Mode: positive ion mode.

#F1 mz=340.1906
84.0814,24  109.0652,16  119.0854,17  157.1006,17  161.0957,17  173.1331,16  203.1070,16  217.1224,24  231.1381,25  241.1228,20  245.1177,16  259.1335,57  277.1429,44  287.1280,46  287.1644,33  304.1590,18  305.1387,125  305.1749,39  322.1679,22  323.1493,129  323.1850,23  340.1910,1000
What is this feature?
By mass alone: 173.1331 C13H17+, 119.0854 C9H11+, 109.0652 C7H9O+, 84.0814 C5H10N+. Commonly read as 84.0814 (lysine or pipecolate immonium), though other structures fit. No formula scored well. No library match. tR 317 s.

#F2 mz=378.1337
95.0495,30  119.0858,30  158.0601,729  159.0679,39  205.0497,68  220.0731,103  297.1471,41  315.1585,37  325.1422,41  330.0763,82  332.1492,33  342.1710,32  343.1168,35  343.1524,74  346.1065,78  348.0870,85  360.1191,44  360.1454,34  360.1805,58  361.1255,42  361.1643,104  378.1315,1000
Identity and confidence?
Tentative formulas, best first: C22H20NO5+ (score 0.55, explains 45%). Assuming C22H20NO5+: fragment formulas: 348.0870 C20H14NO5+, 330.0763 C20H12NO4+, 205.0497 C11H9O4+, 158.0601 C10H8NO+, 119.0858 C9H11+, 95.0495 C6H7O+. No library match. tR 317 s.

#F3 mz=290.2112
79.0549,15[C6H7+]  81.0705,19[C6H9+]  91.0549,17[C7H7+ (loss of C11H21NO2)]  93.0704,22[C7H9+ (loss of C11H19NO2)]  95.0496,12[C6H7O+ (loss of C12H21NO)]  95.0860,17[C7H11+ (loss of C11H17NO2)]  105.0702,17[C8H9+ (loss of C10H19NO2)]  107.0858,16[C8H11+ (loss of C10H17NO2)]  119.0857,14[C9H11+ (loss of C9H17NO2)]  131.0855,14[C10H11+ (loss of C8H17NO2)]  136.1120,13[C9H14N+ (loss of C9H14O2)]  168.1021,49[C9H14NO2+ (loss of C9H14)]  190.1590,31[C13H20N+ (loss of C5H8O2)]  237.1498,16  244.1359,13  249.1093,13  255.1227,14  272.1295,28  272.1672,20  272.2011,29[C18H26NO+ (loss of H2O)]  273.0769,106  290.2114,1000[C18H28NO2+ (precursor)]
Annotation?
Ion formula probably C18H28NO2+. tR 318 s.

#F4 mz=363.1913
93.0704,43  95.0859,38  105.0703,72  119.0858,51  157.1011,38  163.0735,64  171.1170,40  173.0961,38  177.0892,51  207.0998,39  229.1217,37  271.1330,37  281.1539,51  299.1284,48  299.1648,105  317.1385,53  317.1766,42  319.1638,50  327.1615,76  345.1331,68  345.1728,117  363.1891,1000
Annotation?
By mass alone: 171.1170 C13H15+, 157.1011 C12H13+, 119.0858 C9H11+, 105.0703 C8H9+, 95.0859 C7H11+, 93.0704 C7H9+. No formula scored well. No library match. tR 327 s.

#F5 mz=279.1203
107.0859,53[C8H11+ (loss of C5H9NaO5)]  119.0858,54[C9H11+ (loss of C4H9NaO5)]  121.1014,51  123.0806,53[C8H11O+ (loss of C5H9NaO4)]  131.0856,52[C10H11+ (loss of C3H9NaO5)]  133.1013,49  145.1012,61[C11H13+ (loss of C2H7NaO5)]  149.0236,54[C8H5O3+ (loss of C5H15NaO2)]  159.1168,72[C12H15+ (loss of CH5NaO5)]  173.0959,56[C12H13O+ (loss of CH7NaO4)]  173.1326,66  187.1119,49[C13H15O+ (loss of H5NaO4)]  215.1071,59  215.1430,58  219.1367,63  233.1184,58  233.1514,56  243.1372,64  261.1131,73  261.1490,141  264.0256,88  279.1210,1000[C13H20NaO5+ (precursor)]
Which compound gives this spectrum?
Ion formula C13H20NaO5+; adduct and structure open. This ion alone may not settle the call. tR 333 s.

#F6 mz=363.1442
93.0703,278[C7H9+]  95.0497,315[C6H7O+]  107.0858,292[C8H11+]  119.0857,291[C9H11+]  135.0806,277[C9H11O+]  145.1013,309[C11H13+]  157.1012,321[C12H13+]  161.0959,289[C11H13O+]  171.1169,321[C13H15+ (loss of C6H8O7)]  241.1225,315[C16H17O2+ (loss of C3H6O5)]  255.1380,365[C17H19O2+ (loss of C2H4O5)]  259.1320,299  273.1487,308[C17H21O3+ (loss of C2H2O4)]  283.1331,385[C18H19O3+ (loss of CH4O4)]  283.1693,296  301.1436,597[C18H21O4+ (loss of CH2O3)]  319.1555,421[C18H23O5+ (loss of CO2)]  329.1382,513  329.1753,445  347.1493,908  347.1867,479  347.2334,1000
What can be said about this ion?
Ion formula C19H23O7+; adduct and structure open. tR 334 s.

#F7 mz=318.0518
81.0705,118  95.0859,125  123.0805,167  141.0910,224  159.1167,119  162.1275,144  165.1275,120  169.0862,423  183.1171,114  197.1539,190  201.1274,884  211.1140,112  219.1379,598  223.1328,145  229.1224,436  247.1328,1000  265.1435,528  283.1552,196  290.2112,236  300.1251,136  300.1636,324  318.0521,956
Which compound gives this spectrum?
Ion formula C12H13N3NaO4S+; adduct and structure open. This ion alone may not settle the call. tR 337 s.

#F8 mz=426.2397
79.0548,37  81.0705,30  82.0658,30  91.0547,58[C7H7+]  93.0704,45[C7H9+]  95.0859,38  105.0702,39  107.0858,37  119.0858,78[C9H11+]  131.0857,35  145.1011,45[C11H13+]  154.0864,56[C8H12NO2+]  173.1324,41[C13H17+]  236.1644,48[C14H22NO2+ (loss of C9H15ClO2)]  327.1591,34  345.1700,41  373.1647,50  388.2490,43  391.1370,32  391.1751,74  408.2302,1000[C23H35ClNO3+ (loss of H2O)]  409.1937,38
What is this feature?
Ion formula probably C23H37ClNO4+. tR 339 s.
Chance of each structure for C23H36ClNO4 [M+H]+: CC(=CCC1CCCC2(CCCC2C(C)C=CC(O)C=C(Cl)CCO)N1)C(=O)O: 13%; something else: 87%

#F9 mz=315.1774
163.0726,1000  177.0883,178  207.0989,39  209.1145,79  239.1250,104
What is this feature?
No formula scored well. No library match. tR 345 s.

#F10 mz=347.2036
163.0726,1000[C6H7N6+ (loss of C7H20O5)]  177.0883,172[C7H9N6+ (loss of C6H18O5)]  207.0989,74  209.1146,97  239.1250,356
What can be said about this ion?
Tentatively COCNc1nc(N(COC)COC)nc(N(COC)COC)n1 (C13H26N6O5, [M+H]+). Class: Triazines. tR 345 s.
Chance of each structure for C13H26N6O5 [M+H]+: COCNc1nc(N(COC)COC)nc(N(COC)COC)n1: 69%; something else: 31%

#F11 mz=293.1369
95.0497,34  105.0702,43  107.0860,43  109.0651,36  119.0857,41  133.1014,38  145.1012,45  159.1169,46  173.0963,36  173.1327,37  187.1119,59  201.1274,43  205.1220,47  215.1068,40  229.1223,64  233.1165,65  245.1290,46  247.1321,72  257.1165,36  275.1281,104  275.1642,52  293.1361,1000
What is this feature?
Precursor loses H2O to 275.1281, CH2O2 to 247.1321, C2H4O2 to 233.1165, CH2O2 + H2O to 229.1223. By mass alone: 173.1327 C13H17+, 159.1169 C12H15+, 145.1012 C11H13+, 119.0857 C9H11+, 109.0651 C7H9O+, 107.0860 C8H11+, 105.0702 C8H9+, 95.0497 C6H7O+. No formula scored well. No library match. tR 347 s.

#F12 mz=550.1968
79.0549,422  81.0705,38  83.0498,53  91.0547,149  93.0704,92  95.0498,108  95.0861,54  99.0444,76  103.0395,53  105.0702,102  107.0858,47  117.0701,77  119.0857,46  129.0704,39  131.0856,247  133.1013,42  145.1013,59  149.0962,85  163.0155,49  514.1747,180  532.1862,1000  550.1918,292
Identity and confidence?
By mass alone: 149.0962 C10H13O+, 145.1013 C11H13+, 131.0856 C10H11+, 117.0701 C9H9+, 105.0702 C8H9+, 103.0395 C4H7O3+, 99.0444 C5H7O2+, 95.0861 C7H11+, 93.0704 C7H9+, 91.0547 C7H7+, 83.0498 C5H7O+. Tentative formulas, best first: C23H38NO10P2+ (score 0.38, explains 100%); C28H34NNaO7P+ (score 0.18, explains 100%). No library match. tR 347 s.

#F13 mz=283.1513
93.0704,42[C7H9+ (loss of C4H10N6O3)]  95.0861,32  107.0860,49  109.0652,32  119.0858,40  121.1015,33  123.0807,51  133.1013,33  135.0806,32  145.1012,37  153.0912,38  159.1170,47  177.0885,1000[C7H9N6+ (loss of C4H10O3)]  201.1274,39  205.1225,44  207.0993,107[C8H11N6O+ (loss of C3H8O2)]  219.1382,69  237.1472,43[C10H17N6O+ (loss of CH2O2)]  247.1327,76  265.1425,112  266.1458,31  283.1508,89[C11H19N6O3+ (precursor)]
Annotation?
Ion formula probably C11H19N6O3+. This ion alone may not settle the call. tR 351 s.

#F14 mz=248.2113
79.0550,42[C6H7+ (loss of C9H19N3)]  81.0705,354[C6H9+ (loss of C9H17N3)]  83.0862,52[C6H11+ (loss of C9H15N3)]  84.0814,69[C5H10N+ (loss of C10H16N2)]  95.0859,90[C7H11+ (loss of C8H15N3)]  98.0969,58[C6H12N+ (loss of C9H14N2)]  107.0863,40[C8H11+ (loss of C7H15N3)]  121.1014,47  123.0806,59  123.1171,557[C9H15+ (loss of C6H11N3)]  140.1432,83[C9H18N+ (loss of C6H8N2)]  148.0392,125  149.0236,84  167.0711,42  185.1540,47  195.1389,46  202.1249,52  203.1282,51  207.1383,83  230.1172,204  230.1548,40  248.2126,1000[C15H26N3+ (precursor)]
Best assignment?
Likely formula C15H25N3 ([M+H]+, ion C15H26N3+). tR 365 s.

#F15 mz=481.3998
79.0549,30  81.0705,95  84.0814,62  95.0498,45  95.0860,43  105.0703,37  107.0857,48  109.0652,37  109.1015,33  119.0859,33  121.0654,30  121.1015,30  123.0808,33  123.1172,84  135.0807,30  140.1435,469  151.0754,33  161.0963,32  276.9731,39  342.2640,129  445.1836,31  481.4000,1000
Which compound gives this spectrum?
Tentative formulas, best first: C28H53N2O4+ (score 0.81, explains 92%). Assuming C28H53N2O4+: fragments: 342.2640 C19H36NO4+, 161.0963 C11H13O+, 151.0754 C9H11O2+, 140.1435 C9H18N+, 135.0807 C9H11O+, 123.1172 C9H15+, 123.0808 C8H11O+, 121.0654 C8H9O+, 119.0859 C9H11+, 109.1015 C8H13+, 109.0652 C7H9O+, 107.0857 C8H11+, 105.0703 C8H9+, 95.0860 C7H11+, 95.0498 C6H7O+, 84.0814 C5H10N+, 81.0705 C6H9+, 79.0549 C6H7+. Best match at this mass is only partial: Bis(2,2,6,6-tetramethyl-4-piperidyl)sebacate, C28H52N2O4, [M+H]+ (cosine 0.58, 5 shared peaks). tR 366 s.

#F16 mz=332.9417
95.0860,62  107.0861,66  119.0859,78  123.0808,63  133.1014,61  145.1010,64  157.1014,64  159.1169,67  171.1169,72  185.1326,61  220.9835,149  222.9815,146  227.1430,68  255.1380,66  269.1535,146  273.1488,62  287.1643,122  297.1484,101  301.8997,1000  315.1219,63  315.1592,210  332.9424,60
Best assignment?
Precursor loses CH5N to 301.8997. By mass alone: 123.0808 C8H11O+, 119.0859 C9H11+, 107.0861 C8H11+, 95.0860 C7H11+. No formula scored well. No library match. tR 376 s.

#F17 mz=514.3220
89.0603,104[C4H9O2+]  97.1017,54[C7H13+]  99.0445,23  107.0859,25  125.0963,60[C8H13O+]  133.0860,55  182.1540,34  197.1176,31  215.1279,1000[C11H19O4+]  259.1540,151[C13H23O5+]  303.1803,150  347.2068,55  391.2323,31  479.2852,64[C23H43O10+ (loss of H2O + NH3)]
Annotation?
Likely formula C23H44O11 ([M+NH4]+, ion C23H48NO11+). tR 394 s.
Chance of each structure for C23H44O11 [M+NH4]+: O=C(O)CCCCCCCC(=O)OCCOCCOCCOCCOCCOCCOCCO (in silico): 15%; O=C(CCCCCCCC(=O)OCCOCCOCCOCCO)OCCOCCOCCO (in silico): 7%; something else: 78%

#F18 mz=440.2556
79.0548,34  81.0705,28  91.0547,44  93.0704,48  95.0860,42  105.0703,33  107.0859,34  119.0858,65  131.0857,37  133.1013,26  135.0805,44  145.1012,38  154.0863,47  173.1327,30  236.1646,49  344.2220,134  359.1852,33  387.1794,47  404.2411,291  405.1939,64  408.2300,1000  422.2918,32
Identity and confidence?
Precursor loses CH4O to 408.2300. Tentative formulas, best first: C23H39NO5P+ (score 0.50, explains 78%). Top candidate: [M+H]+ of C23H38NO5P. Assuming C23H39NO5P+: assigned ions: 408.2300 C22H35NO4P+, 236.1646 C14H22NO2+, 154.0863 C8H12NO2+, 135.0805 C9H11O+, 119.0858 C9H11+, 95.0860 C7H11+, 93.0704 C7H9+, 91.0547 C7H7+. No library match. tR 395 s.

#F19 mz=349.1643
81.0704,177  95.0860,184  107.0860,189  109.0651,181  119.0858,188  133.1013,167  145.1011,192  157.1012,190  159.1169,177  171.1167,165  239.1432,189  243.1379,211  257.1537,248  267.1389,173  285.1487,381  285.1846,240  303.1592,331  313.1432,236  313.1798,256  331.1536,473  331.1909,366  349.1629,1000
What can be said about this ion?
Precursor loses H2O to 331.1536, 2 H2O to 313.1432, CH2O2 to 303.1592, CH2O2 + H2O to 285.1487. By mass alone: 171.1167 C13H15+, 159.1169 C12H15+, 157.1012 C12H13+, 145.1011 C11H13+, 119.0858 C9H11+, 109.0651 C7H9O+, 107.0860 C8H11+, 95.0860 C7H11+, 81.0704 C6H9+. No formula scored well. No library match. tR 400 s.

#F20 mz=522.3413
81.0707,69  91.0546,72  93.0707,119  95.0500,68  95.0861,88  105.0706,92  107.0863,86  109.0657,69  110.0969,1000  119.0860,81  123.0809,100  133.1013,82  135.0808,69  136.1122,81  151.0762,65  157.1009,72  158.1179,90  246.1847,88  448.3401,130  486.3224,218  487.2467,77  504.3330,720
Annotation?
Precursor loses H2O to 504.3330, 2 H2O to 486.3224. By mass alone: 158.1179 C8H16NO2+, 136.1122 C9H14N+, 135.0808 C9H11O+, 123.0809 C8H11O+, 119.0860 C9H11+, 110.0969 C7H12N+, 105.0706 C8H9+, 95.0861 C7H11+, 91.0546 C7H7+. No formula scored well. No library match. tR 403 s.

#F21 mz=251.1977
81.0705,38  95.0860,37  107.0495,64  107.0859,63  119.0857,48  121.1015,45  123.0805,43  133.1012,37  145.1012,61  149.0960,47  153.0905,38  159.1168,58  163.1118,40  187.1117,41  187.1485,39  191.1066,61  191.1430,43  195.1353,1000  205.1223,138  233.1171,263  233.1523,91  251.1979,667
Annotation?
Precursor loses C4H8 to 195.1353. No formula scored well. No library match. tR 404 s.

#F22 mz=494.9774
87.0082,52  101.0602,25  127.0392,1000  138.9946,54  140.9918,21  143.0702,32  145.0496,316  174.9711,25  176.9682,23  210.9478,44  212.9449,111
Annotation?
By mass alone: 145.0496 C6H9O4+, 127.0392 C6H7O3+, 87.0082 C3H3O3+. No formula scored well. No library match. tR 450 s.

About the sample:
Source given for the study: environmental samples
Mass spectrometer: Q Exactive
Treatment: xenobiotic mix spike
Material: seawater extracted on PPL resin
Time: 20 h
Setting: coastal seawater pier
Storage ph: 7
Dose: 100 ng
Dataset: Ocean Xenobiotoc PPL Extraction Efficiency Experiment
